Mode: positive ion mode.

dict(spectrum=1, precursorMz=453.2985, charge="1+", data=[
    (55.054,12,"C4H7+"),
    (69.070,11,"C5H9+"),
    (81.070,10,"C6H9+"),
    (85.065,100,"C5H9O+"),
    (95.085,9,"C7H11+"),
    (99.080,12,"C6H11O+"),
    (107.085,9,"C8H11+"),
    (109.101,24,"C8H13+"),
    (155.106,9,"C9H15O2+"),
    (173.096,14,"C12H13O+"),
    (267.174,10,"C19H23O+"),
    (297.184,11,"C20H25O2+"),
    (298.192,25,"C20H26O2+•"),
    (299.199,12,"C20H27O2+"),
    (404.294,10),
    (413.228,10),
    (422.307,9),
    (453.300,93,"precursor")
])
Ion formula probably C29H41O4+. Estimated probability 0.59. RT = 6.6 min

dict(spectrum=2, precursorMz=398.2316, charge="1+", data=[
    (84.044,24,"C4H6NO+"),
    (102.055,30,"C4H8NO2+"),
    (119.085,11,"C9H11+"),
    (152.034,44,"C7H6NO3+"),
    (154.050,13,"C7H8NO3+"),
    (159.117,15,"C12H15+"),
    (168.102,14,"C9H14NO2+"),
    (170.044,34,"C7H8NO4+"),
    (173.132,32,"C13H17+"),
    (188.055,100),
    (200.091,21,"C9H14NO4+"),
    (201.164,16,"C15H21+"),
    (210.112,20,"C11H16NO3+"),
    (213.163,12,"C16H21+"),
    (227.179,15,"C17H23+"),
    (229.195,44,"C17H25+"),
    (370.236,17,"C23H32NO3+ (loss of CO)"),
    (398.231,22,"precursor")
])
Ion C24H32NO4+, likely [M+H]+ of C24H31NO4; structure open. Estimated probability 0.92. RT = 6.6 min.
Ranked candidates for C24H31NO4 [M+H]+: Altercrasin E, CC=CC1C=C2C=CC3CC(C)CCC3C2(C)C(=O)C12C(=O)NC(C(C)O)C2=O, p=0.15; CC=CC=CC1C=CC2CC(C)C=CC2C1(C)C(O)=C1C(=O)NC(C(C)O)C1=O (in silico), p=0.10; other, p=0.75

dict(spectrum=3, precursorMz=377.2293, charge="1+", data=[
    (57.070,2,"C4H9+"),
    (69.070,7,"C5H9+"),
    (81.070,2,"C6H9+"),
    (83.085,2,"C6H11+"),
    (95.085,2,"C7H11+"),
    (107.085,1,"C8H11+"),
    (109.101,2,"C8H13+"),
    (119.085,3,"C9H11+"),
    (133.101,1,"C10H13+"),
    (145.101,2,"C11H13+"),
    (147.117,2,"C11H15+"),
    (157.101,2,"C12H13+"),
    (159.117,2,"C12H15+"),
    (189.163,4,"C14H21+"),
    (261.146,3,"C14H22NaO3+"),
    (279.156,15,"C14H24NaO4+ (loss of C6H10O)"),
    (337.205,2),
    (377.229,100,"precursor")
])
Ion C20H34NaO5+, likely [M+Na]+ of C20H34O5; structure open. Estimated probability 0.76. RT = 6.6 min

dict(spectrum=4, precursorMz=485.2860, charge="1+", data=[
    (57.070,12,"C4H9+"),
    (67.054,5,"C5H7+"),
    (69.070,7,"C5H9+"),
    (71.086,11,"C5H11+"),
    (81.070,11,"C6H9+"),
    (83.085,8,"C6H11+"),
    (84.081,6),
    (85.101,8,"C6H13+"),
    (95.085,11,"C7H11+"),
    (98.984,5,"H4O4P+"),
    (109.101,8,"C8H13+"),
    (146.982,7),
    (155.010,10,"C3H8O5P+"),
    (190.063,11,"C11H10O3+•"),
    (222.133,4),
    (313.273,100,"C19H37O3+"),
    (314.277,10),
    (468.270,9)
])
Probably LPG 16:0, C22H45O9P, as [M+H]+. Estimated probability 0.79. RT = 6.6 min

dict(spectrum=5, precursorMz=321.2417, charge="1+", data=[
    (62.060,34),
    (69.070,5,"C5H9+"),
    (81.070,7,"C6H9+"),
    (93.070,5,"C7H9+"),
    (95.085,9,"C7H11+"),
    (107.085,5,"C8H11+"),
    (109.101,5,"C8H13+"),
    (121.101,8),
    (123.080,14,"C8H11O+"),
    (163.111,7,"C11H15O+"),
    (179.143,44,"C12H19O+"),
    (181.122,4,"C11H17O2+"),
    (265.179,15,"C16H25O3+ (loss of C4H8)"),
    (267.137,4),
    (285.148,5),
    (303.159,7),
    (303.231,5,"C20H31O2+ (loss of H2O)"),
    (321.242,100,"precursor")
])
Ion C20H33O3+, likely [M+H]+ of C20H32O3; structure open. Estimated probability 0.80. RT = 6.6 min

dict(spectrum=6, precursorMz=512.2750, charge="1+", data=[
    (69.070,3),
    (81.070,2),
    (83.085,3),
    (95.085,3),
    (135.080,27,"C9H11O+"),
    (173.096,8,"C12H13O+"),
    (227.083,100,"C12H16ClO2+"),
    (228.086,6),
    (339.288,16,"C21H39O3+"),
    (340.292,5),
    (359.140,7)
])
Ion C27H43ClNO6+, likely [M+NH4]+ of C27H39ClO6; structure open. Estimated probability 0.81. RT = 6.6 min.
Ranked candidates for C27H39ClO6 [M+NH4]+: CCCCOCCOCC(O)COc1ccc(C(C)(C)c2ccc(OCC(O)CCl)cc2)cc1 (in silico), p=0.19; other, p=0.81

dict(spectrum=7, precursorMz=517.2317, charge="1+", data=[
    (81.071,1),
    (95.087,1),
    (136.039,3),
    (220.093,1),
    (230.084,1),
    (314.172,1),
    (316.188,1),
    (439.255,1),
    (481.255,25,"C27H38NaO6+ (loss of HCl)"),
    (482.258,4),
    (499.272,1),
    (517.231,100,"precursor")
])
Ion C27H39ClNaO6+, likely [M+Na]+ of C27H39ClO6; structure open. Estimated probability 0.82. RT = 6.6 min

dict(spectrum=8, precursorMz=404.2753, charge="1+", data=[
    (69.070,4,"C5H9+"),
    (81.070,6,"C6H9+"),
    (95.049,10,"C6H7O+"),
    (95.085,6,"C7H11+"),
    (107.085,5,"C8H11+"),
    (109.101,19,"C8H13+"),
    (119.085,5,"C9H11+"),
    (121.101,4),
    (123.044,11,"C7H7O2+"),
    (133.101,5,"C10H13+"),
    (145.101,4),
    (147.117,5,"C11H15+"),
    (155.070,6,"C8H11O3+"),
    (187.148,4,"C14H19+"),
    (189.163,5,"C14H21+"),
    (343.226,7),
    (344.256,100,"C20H35NNaO2+ (loss of C2H4O2)"),
    (345.259,14)
])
Ion formula probably C22H39NNaO4+. Estimated probability 0.68. RT = 6.6 min

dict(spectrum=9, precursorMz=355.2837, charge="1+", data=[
    (67.054,25,"C5H7+"),
    (81.070,43,"C6H9+"),
    (95.085,46,"C7H11+"),
    (107.085,22,"C8H11+"),
    (109.101,37,"C8H13+"),
    (121.101,30),
    (123.117,23,"C9H15+"),
    (133.101,18,"C10H13+"),
    (147.117,21,"C11H15+"),
    (157.101,24,"C12H13+"),
    (171.138,69,"C10H19O2+"),
    (245.226,34,"C18H29+"),
    (253.195,63,"C19H25+"),
    (253.998,22),
    (263.236,37,"C18H31O+ (loss of C3H8O3)"),
    (271.205,100,"C19H27O+ (loss of C2H12O3)"),
    (328.071,25),
    (337.274,21,"C21H37O3+ (loss of H2O)")
])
Ion C21H39O4+, likely [M+H]+ of C21H38O4; structure open. Estimated probability 0.95. RT = 6.6 min

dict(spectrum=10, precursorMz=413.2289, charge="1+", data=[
    (109.101,11,"C8H13+"),
    (121.101,13),
    (147.116,12,"C11H15+"),
    (157.101,19,"C12H13+"),
    (159.116,13,"C12H15+"),
    (163.036,12,"C7H8NaO3+"),
    (182.117,31),
    (213.163,9,"C16H21+"),
    (214.107,50),
    (253.195,55,"C19H25+"),
    (255.231,9,"C16H31O2+"),
    (270.193,8),
    (271.205,91,"C19H27O+"),
    (272.209,12),
    (273.182,52,"C16H26NaO2+"),
    (312.289,14),
    (394.273,10),
    (413.230,100,"precursor")
])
Ion C23H34NaO5+, likely [M+Na]+ of C23H34O5; structure open. Estimated probability 0.77. RT = 6.7 min

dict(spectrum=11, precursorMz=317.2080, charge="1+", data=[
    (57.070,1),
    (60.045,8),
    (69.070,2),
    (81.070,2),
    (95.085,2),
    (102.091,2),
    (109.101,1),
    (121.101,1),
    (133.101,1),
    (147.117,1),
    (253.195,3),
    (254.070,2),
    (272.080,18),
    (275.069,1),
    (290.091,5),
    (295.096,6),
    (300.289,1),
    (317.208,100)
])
Ion formula probably C18H30NaO3+. This scan alone may not settle the call. RT = 6.7 min

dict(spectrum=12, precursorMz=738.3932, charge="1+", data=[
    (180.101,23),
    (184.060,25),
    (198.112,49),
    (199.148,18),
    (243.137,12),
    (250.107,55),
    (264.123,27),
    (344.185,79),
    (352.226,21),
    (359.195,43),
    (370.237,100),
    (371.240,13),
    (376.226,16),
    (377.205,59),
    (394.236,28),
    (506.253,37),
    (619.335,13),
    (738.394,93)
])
Candidate ion formulas, none certain: C40H56N3O10+ (score 0.10, explains 100%). RT = 6.7 min

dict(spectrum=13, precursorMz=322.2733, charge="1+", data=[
    (62.060,100,"C2H8NO+"),
    (67.054,6,"C5H7+"),
    (69.070,4),
    (79.054,3),
    (81.070,11,"C6H9+"),
    (93.070,6,"C7H9+"),
    (95.085,11,"C7H11+"),
    (107.085,5,"C8H11+"),
    (109.101,5,"C8H13+"),
    (121.101,7),
    (123.117,3),
    (135.117,5,"C10H15+"),
    (149.132,3),
    (177.163,4),
    (179.143,4,"C12H19O+"),
    (243.210,6,"C18H27+ (loss of C2H9NO2)"),
    (261.221,7,"C18H29O+ (loss of C2H7NO)"),
    (322.274,24,"precursor")
])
Tentatively the lipid NAE 18:3 (C20H35NO2, [M+H]+). Estimated probability 0.97. RT = 6.7 min

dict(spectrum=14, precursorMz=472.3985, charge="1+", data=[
    (60.045,100,"C2H6NO+"),
    (69.070,7,"C5H9+"),
    (74.060,5,"C3H8NO+"),
    (81.070,6,"C6H9+"),
    (83.085,5,"C6H11+"),
    (95.085,7,"C7H11+"),
    (99.080,8,"C6H11O+"),
    (109.101,5,"C8H13+"),
    (198.149,15,"C11H20NO2+"),
    (216.159,77,"C11H22NO3+"),
    (217.162,5),
    (264.268,4,"C18H34N+"),
    (270.279,6,"C17H36NO+"),
    (282.279,39,"C18H36NO+"),
    (300.289,49,"C18H38NO2+"),
    (301.292,5),
    (454.388,7,"C27H52NO4+ (loss of H2O)"),
    (472.399,97,"precursor")
])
Tentatively the lipid Cer 27:1;O4 (C27H53NO5, [M+H]+). Estimated probability 0.68. RT = 6.7 min

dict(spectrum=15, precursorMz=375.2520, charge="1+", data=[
    (69.070,65,"C5H9+"),
    (81.070,38,"C6H9+"),
    (95.085,42,"C7H11+"),
    (107.085,35,"C8H11+"),
    (109.101,100,"C8H13+"),
    (119.085,36,"C9H11+"),
    (123.044,39,"C7H7O2+"),
    (125.060,38,"C7H9O2+"),
    (145.101,39,"C11H13+"),
    (147.116,33,"C11H15+"),
    (153.054,66,"C8H9O3+"),
    (187.148,36,"C14H19+"),
    (189.163,86,"C14H21+"),
    (201.163,44,"C15H21+"),
    (311.200,33,"C21H27O2+ (loss of C2H8O2)"),
    (315.193,89),
    (325.215,44,"C22H29O2+ (loss of CH6O2)"),
    (343.226,38,"C22H31O3+ (loss of CH4O)")
])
Ion C23H35O4+, likely [M+H]+ of C23H34O4; structure open. Estimated probability 0.79. RT = 6.7 min

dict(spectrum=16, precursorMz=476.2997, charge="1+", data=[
    (101.060,2),
    (135.080,23,"C9H11O+"),
    (161.096,3),
    (173.096,11,"C12H13O+"),
    (191.106,100,"C12H15O2+ (piece *C(C)(C)c1ccc(OCC2CO2)cc1)"),
    (192.110,8),
    (309.205,7,"C18H29O4+ (piece *C(C)(C)c1ccc(OCC(O)COCCOCCCC)cc1)"),
    (323.163,5)
])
Likely CCCCOCCOCC(O)COc1ccc(C(C)(C)c2ccc(OCC3CO3)cc2)cc1 (C27H38O6, [M+NH4]+). Class: Benzene and substituted derivatives. Estimated probability 0.78. RT = 6.7 min.
Ranked candidates for C27H38O6 [M+NH4]+: CCCCOCCOCC(O)COc1ccc(C(C)(C)c2ccc(OCC3CO3)cc2)cc1, p=0.78; other, p=0.22

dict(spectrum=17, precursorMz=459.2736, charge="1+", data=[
    (57.070,2),
    (69.070,3),
    (101.060,3),
    (107.049,2),
    (135.080,30,"C9H11O+"),
    (161.096,3),
    (173.096,15,"C12H13O+"),
    (191.106,100,"C12H15O2+ (piece *C(C)(C)c1ccc(OCC2CO2)cc1)"),
    (192.110,8),
    (235.132,4),
    (309.206,4,"C18H29O4+ (piece *C(C)(C)c1ccc(OCC(O)COCCOCCCC)cc1)"),
    (323.163,4)
])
Likely CCCCOCCOCC(O)COc1ccc(C(C)(C)c2ccc(OCC3CO3)cc2)cc1 (C27H38O6, [M+H]+). Estimated probability 0.71. RT = 6.7 min.
Ranked candidates for C27H38O6 [M+H]+: CCCCOCCOCC(O)COc1ccc(C(C)(C)c2ccc(OCC3CO3)cc2)cc1, p=0.71; other, p=0.29

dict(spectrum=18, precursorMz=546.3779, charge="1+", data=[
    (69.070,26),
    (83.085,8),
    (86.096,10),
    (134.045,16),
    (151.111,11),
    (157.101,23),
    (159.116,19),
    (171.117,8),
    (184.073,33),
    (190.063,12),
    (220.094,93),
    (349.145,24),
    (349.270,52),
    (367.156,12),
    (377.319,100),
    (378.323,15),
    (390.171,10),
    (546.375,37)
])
Low-mass fragments fit 171.117 C13H15+, 159.116 C12H15+, 157.101 C12H13+, 151.111 C10H15O+, 86.096 C5H12N+, 83.085 C6H11+, 69.070 C5H9+. RT = 6.7 min

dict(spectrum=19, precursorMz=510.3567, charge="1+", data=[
    (69.070,9,"C5H9+"),
    (83.085,3),
    (95.085,2),
    (134.045,2),
    (149.132,3),
    (157.101,19,"C12H13+"),
    (159.116,20,"C12H15+"),
    (171.116,7,"C13H15+"),
    (197.132,2),
    (253.195,3),
    (339.288,3),
    (377.319,100,"C28H41+"),
    (378.322,17)
])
Ion formula probably C32H48NO4+. Estimated probability 0.88. RT = 6.7 min

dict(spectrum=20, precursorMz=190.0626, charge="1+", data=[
    (55.054,2,"C4H7+"),
    (57.070,6,"C4H9+"),
    (83.085,3,"C6H11+"),
    (84.081,3,"C5H10N+"),
    (86.096,2,"C5H12N+"),
    (98.023,6,"C4H4NO2+ (loss of C4H9Cl)"),
    (109.065,2,"C7H9O+ (loss of CH4ClNO)"),
    (116.974,7,"C4H2ClO2+ (loss of C4H11N)"),
    (126.091,2,"C7H12NO+ (loss of CHClO)"),
    (130.989,7,"C5H4ClO2+ (loss of C3H9N)"),
    (134.000,21,"C4H5ClNO2+ (loss of C4H8)"),
    (135.080,4),
    (145.041,2,"C7H10ClO+ (loss of CH3NO)"),
    (149.023,3),
    (154.086,2,"C8H12NO2+ (loss of HCl)"),
    (162.068,13,"C7H13ClNO+ (loss of CO)"),
    (173.036,3,"C8H10ClO2+ (loss of NH3)"),
    (190.063,100,"precursor")
])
Ion C8H13ClNO2+, likely [M+H]+ of C8H12ClNO2; structure open. Estimated probability 0.77. RT = 6.7 min

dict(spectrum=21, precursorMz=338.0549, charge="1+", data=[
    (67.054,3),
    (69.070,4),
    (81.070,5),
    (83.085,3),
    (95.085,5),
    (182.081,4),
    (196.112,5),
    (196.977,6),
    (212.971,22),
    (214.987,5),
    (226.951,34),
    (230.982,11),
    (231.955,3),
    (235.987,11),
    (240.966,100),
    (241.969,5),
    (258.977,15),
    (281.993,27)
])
Reads as inorganic or metal-containing ion. This scan alone may not settle the call. Estimated probability 0.78. RT = 6.8 min

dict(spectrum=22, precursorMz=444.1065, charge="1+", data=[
    (69.070,5),
    (81.070,2),
    (83.085,2),
    (315.088,3),
    (383.076,3),
    (398.102,5,"C24H16NO5+ (loss of CH2O2)"),
    (411.073,3),
    (426.096,100,"C25H16NO6+ (loss of H2O)"),
    (426.257,4),
    (427.100,15),
    (444.107,40,"precursor")
])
Ion C25H18NO7+, likely [M+H]+ of C25H17NO7; structure open. Estimated probability 0.73. RT = 6.8 min.
Ranked candidates for C25H17NO7 [M+H]+: COc1ccc2c3c(n(-c4ccc(O)c(C(=O)O)c4)c(=O)c2c1OC)-c1ccccc1C3=O, p=0.35; other, p=0.65

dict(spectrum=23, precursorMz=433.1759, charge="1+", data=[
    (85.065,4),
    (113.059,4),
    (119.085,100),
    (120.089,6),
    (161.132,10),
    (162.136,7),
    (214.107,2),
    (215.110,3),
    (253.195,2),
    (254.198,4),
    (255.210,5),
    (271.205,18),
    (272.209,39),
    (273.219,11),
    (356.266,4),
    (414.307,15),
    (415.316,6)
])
Low-mass fragments fit 161.132 C12H17+, 119.085 C9H11+. RT = 6.8 min

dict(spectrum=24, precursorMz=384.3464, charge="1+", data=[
    (60.045,100,"C2H6NO+"),
    (67.054,9,"C5H7+"),
    (69.070,13,"C5H9+"),
    (74.060,14,"C3H8NO+"),
    (81.070,19,"C6H9+"),
    (83.085,9,"C6H11+"),
    (95.085,35,"C7H11+"),
    (97.101,9,"C7H13+"),
    (109.101,14,"C8H13+"),
    (121.101,8),
    (123.117,9,"C9H15+"),
    (130.122,42,"C7H16NO+"),
    (135.117,8,"C10H15+"),
    (141.091,13,"C8H13O2+"),
    (191.179,8,"C14H23+"),
    (280.263,33,"C18H34NO+"),
    (298.273,41,"C18H36NO2+ (loss of C5H10O)"),
    (384.346,59,"precursor")
])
Tentatively the lipid Cer 23:1;O2 (C23H45NO3, [M+H]+). Estimated probability 0.53. RT = 6.8 min

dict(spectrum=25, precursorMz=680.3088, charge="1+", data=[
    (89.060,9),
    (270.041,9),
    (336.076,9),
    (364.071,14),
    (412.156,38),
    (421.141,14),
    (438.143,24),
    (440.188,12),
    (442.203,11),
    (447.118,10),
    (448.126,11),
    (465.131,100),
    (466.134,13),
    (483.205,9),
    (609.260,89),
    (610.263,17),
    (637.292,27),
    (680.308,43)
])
Low-mass fragments fit 89.060 C4H9O2+. RT = 6.8 min

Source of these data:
Sample origin: Alternaria
MS platform: Q Exactive
Study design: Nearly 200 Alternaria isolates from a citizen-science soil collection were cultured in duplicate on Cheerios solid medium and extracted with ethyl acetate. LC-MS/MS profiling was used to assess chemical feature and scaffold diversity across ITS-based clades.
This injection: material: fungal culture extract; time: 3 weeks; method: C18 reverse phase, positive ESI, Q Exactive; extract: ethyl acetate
Dataset: Chemical and Genetic Fungal Diversity
